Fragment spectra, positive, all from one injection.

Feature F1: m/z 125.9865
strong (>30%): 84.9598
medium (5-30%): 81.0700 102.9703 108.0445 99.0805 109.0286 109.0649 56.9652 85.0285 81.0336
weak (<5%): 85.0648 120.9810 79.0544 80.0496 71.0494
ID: Likely calcium adduct ion: CaC3H4NO2+. Estimated probability 0.65. tR 0.7 min.

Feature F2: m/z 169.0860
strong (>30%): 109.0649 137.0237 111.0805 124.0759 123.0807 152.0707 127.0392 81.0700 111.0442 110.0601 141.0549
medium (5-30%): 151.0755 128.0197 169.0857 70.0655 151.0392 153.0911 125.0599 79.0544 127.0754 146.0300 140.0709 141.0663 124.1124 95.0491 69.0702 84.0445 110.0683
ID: Precursor loses C2H4 to 141.0549, C3H6 to 127.0392, CH2O2 to 123.0807, C2H4O2 to 109.0649. By mass alone: 141.0663 C6H9N2O2+, 141.0549 C7H9O3+, 140.0709 C7H10NO2+, 127.0754 C7H11O2+, 127.0392 C6H7O3+, 125.0599 C7H9O2+, 124.0759 C7H10NO+, 123.0807 C8H11O+, 111.0805 C7H11O+, 111.0442 C6H7O2+, 110.0601 C6H8NO+, 109.0649 C7H9O+, 95.0491 C6H7O+, 81.0700 C6H9+, 79.0544 C6H7+, 69.0702 C5H9+. Formula: undetermined. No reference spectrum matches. tR 0.8 min.

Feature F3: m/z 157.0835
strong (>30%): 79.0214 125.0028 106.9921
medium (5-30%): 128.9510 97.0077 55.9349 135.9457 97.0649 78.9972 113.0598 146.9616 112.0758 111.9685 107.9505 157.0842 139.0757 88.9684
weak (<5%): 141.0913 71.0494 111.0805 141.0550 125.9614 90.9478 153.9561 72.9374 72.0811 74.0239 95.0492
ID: Best ion formula, uncertain: C6H14NaO3+. A better scan would help confirm this. Much of the strong signal is not assigned to this ion. tR 0.8 min.

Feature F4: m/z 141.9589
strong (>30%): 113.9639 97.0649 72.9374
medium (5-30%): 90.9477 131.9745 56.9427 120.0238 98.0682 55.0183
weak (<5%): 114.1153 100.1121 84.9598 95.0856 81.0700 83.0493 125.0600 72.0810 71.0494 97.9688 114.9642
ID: Likely iron adduct ion: FeC3H4NO2+. Estimated probability 0.97. tR 0.7 min.

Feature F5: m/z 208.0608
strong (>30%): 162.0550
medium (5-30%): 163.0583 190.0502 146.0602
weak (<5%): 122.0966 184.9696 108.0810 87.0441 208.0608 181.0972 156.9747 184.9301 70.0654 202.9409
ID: Likely formula C10H9NO4 ([M+H]+, ion C10H10NO4+). Estimated probability 0.87. tR 0.7 min.
Peak assignments: 146.0602 C9H8NO+ (loss of CH2O3) | 162.0550 C9H8NO2+ (loss of CH2O2) | 190.0502 C10H8NO3+ (loss of H2O) | 208.0608 precursor

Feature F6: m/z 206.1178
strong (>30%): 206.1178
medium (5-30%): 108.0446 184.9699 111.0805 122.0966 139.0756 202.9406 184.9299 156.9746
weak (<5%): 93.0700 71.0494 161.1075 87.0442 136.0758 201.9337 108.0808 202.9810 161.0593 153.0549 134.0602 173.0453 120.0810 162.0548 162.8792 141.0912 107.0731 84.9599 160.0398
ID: Likely formula C12H15NO2 ([M+H]+, ion C12H16NO2+). Estimated probability 0.86. tR 0.7 min.
Peak assignments: 71.0494 C4H7O+ | 87.0442 C4H7O2+ | 93.0700 C7H9+ | 107.0731 C7H9N+• | 108.0446 C6H6NO+ (loss of C6H10O) | 108.0808 C7H10N+ (loss of C5H6O2) | 111.0805 C7H11O+ (loss of C5H5NO) | 120.0810 C8H10N+ (loss of C4H6O2) | 122.0966 C8H12N+ (loss of C4H4O2) | 134.0602 C8H8NO+ (loss of C4H8O) | 136.0758 C8H10NO+ (loss of C4H6O) | 139.0756 C8H11O2+ (loss of C4H5N) | 141.0912 C8H13O2+ (loss of C4H3N) | 161.0593 C10H9O2+ (loss of C2H7N) | 162.0548 C9H8NO2+ (loss of C3H8) | 206.1178 precursor

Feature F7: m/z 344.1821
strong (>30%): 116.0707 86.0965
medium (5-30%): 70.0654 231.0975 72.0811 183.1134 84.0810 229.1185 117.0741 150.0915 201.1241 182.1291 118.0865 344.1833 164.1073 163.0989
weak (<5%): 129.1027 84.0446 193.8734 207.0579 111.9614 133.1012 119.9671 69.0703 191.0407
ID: [M+H]+ of C15H25N3O6; a weak lead is Leu-Asp-Pro, CC(C)CC(N)C(=O)NC(CC(=O)O)C(=O)N1CCCC1C(=O)O or something close to it. Estimated probability 0.51. tR 0.8 min.
Chance of each structure for C15H25N3O6 [M+H]+: Leu-Asp-Pro, CC(C)CC(N)C(=O)NC(CC(=O)O)C(=O)N1CCCC1C(=O)O, p=0.16 | Ile-Asp-Pro, CCC(C)C(N)C(=O)NC(CC(=O)O)C(=O)N1CCCC1C(=O)O, p=0.06 | something else, p=0.78
Peak assignments: 70.0654 C4H8N+ | 72.0811 C4H10N+ | 84.0446 C4H6NO+ | 84.0810 C5H10N+ | 86.0965 C5H12N+ | 116.0707 C5H10NO2+ | 118.0865 C5H12NO2+ | 129.1027 C6H13N2O+ | 150.0915 C9H12NO+ | 164.1073 C10H14NO+ | 182.1291 C9H16N3O+ | 183.1134 C9H15N2O2+ | 201.1241 C9H17N2O3+ | 229.1185 C10H17N2O4+ | 231.0975 C9H15N2O5+ | 344.1833 precursor

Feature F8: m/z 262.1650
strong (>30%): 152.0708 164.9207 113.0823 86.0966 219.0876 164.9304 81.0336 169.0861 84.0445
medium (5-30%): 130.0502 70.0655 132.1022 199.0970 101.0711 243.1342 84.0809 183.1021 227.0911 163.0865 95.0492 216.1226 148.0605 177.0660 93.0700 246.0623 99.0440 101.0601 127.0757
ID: Best ion formula, uncertain: C12H24NO5+. A better scan would help confirm this. tR 0.8 min.

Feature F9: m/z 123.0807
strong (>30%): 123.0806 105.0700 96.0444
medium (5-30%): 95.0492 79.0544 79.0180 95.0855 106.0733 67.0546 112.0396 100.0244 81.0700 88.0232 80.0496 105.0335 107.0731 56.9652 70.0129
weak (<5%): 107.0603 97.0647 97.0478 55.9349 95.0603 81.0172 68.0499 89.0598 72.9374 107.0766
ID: Likely formula C8H10O ([M+H]+, ion C8H11O+). Estimated probability 0.84. tR 0.7 min.
Peak assignments: 67.0546 C5H7+ (loss of C3H4O) | 79.0180 C5H3O+ (loss of C3H8) | 79.0544 C6H7+ (loss of C2H4O) | 81.0700 C6H9+ (loss of C2H2O) | 95.0492 C6H7O+ (loss of C2H4) | 95.0855 C7H11+ (loss of CO) | 97.0647 C6H9O+ (loss of C2H2) | 105.0700 C8H9+ (loss of H2O) | 123.0806 precursor

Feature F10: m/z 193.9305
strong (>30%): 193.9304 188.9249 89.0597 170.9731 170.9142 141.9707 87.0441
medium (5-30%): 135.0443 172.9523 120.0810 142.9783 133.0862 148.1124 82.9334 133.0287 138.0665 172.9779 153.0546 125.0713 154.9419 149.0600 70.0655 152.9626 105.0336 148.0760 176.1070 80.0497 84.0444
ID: Reads as inorganic or metal-containing ion. Estimated probability 0.80. tR 0.8 min.

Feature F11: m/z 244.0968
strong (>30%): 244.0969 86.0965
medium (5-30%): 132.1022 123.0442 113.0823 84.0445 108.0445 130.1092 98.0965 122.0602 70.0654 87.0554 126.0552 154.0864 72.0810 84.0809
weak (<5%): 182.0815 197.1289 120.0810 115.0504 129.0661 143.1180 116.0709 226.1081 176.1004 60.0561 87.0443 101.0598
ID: Likely formula C14H13NO3 ([M+H]+, ion C14H14NO3+). tR 0.7 min.

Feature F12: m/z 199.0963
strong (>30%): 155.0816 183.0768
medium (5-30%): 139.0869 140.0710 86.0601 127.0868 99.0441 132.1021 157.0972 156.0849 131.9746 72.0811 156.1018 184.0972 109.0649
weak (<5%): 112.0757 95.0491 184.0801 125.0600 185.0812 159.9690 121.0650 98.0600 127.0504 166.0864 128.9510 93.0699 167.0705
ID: Composition C10H15O4+; not identified further. A better scan would help confirm this. Much of the strong signal is not assigned to this ion. tR 0.8 min.

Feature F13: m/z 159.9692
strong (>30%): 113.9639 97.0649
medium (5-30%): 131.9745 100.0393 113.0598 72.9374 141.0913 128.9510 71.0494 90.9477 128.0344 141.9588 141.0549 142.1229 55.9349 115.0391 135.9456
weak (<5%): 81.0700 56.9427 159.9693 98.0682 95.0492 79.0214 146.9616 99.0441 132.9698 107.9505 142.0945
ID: Reads as inorganic or metal-containing ion. Estimated probability 0.80. tR 0.7 min.

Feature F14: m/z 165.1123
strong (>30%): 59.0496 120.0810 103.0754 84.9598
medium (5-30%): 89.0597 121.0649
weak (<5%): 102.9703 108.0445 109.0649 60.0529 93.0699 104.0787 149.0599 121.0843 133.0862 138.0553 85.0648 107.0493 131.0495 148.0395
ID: By mass alone: 120.0810 C8H10N+, 103.0754 C5H11O2+, 89.0597 C4H9O2+, 59.0496 C3H7O+. Formula: undetermined. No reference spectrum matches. tR 0.7 min.

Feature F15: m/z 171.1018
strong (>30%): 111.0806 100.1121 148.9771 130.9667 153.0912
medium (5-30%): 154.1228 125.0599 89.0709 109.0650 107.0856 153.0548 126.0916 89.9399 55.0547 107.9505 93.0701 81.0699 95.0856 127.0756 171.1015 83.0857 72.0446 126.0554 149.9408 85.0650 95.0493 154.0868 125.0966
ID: Likely formula C9H14O3 ([M+H]+, ion C9H15O3+). tR 0.7 min.

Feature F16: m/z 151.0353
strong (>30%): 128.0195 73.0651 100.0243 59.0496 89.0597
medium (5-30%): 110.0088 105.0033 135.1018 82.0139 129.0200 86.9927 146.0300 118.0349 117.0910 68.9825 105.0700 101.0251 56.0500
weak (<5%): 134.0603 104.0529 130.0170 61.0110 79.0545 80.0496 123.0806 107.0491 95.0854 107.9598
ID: Likely magnesium adduct ion: MgC5H7N2O2+. A better scan would help confirm this. Estimated probability 0.77. tR 0.8 min.

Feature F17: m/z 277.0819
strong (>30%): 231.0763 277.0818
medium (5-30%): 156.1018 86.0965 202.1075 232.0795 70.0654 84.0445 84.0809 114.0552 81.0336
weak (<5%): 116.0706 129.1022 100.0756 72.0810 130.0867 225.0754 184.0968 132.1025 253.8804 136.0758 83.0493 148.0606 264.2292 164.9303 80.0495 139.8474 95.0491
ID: Best ion formula, uncertain: C13H13N2O5+. A better scan would help confirm this. Estimated probability 0.78. tR 0.8 min.
Peak assignments: 70.0654 C4H8N+ | 81.0336 C5H5O+ | 84.0445 C4H6NO+ | 114.0552 C5H8NO2+ | 231.0763 C12H11N2O3+ (loss of CH2O2) | 277.0818 precursor

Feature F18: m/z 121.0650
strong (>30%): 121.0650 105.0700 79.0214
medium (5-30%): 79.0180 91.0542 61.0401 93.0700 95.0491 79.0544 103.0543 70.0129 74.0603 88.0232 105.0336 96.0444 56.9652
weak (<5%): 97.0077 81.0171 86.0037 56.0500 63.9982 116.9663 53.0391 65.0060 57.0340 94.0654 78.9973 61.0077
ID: Composition C8H9O+; not identified further. tR 0.7 min.

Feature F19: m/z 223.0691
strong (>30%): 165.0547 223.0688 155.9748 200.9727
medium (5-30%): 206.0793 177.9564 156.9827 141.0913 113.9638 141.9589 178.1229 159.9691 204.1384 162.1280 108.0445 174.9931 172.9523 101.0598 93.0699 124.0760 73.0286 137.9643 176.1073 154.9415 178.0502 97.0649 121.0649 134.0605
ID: Best ion formula, uncertain: C8H12N2NaO4+. Another ion of the same compound would help confirm this. Much of the strong signal is not assigned to this ion. tR 0.8 min.

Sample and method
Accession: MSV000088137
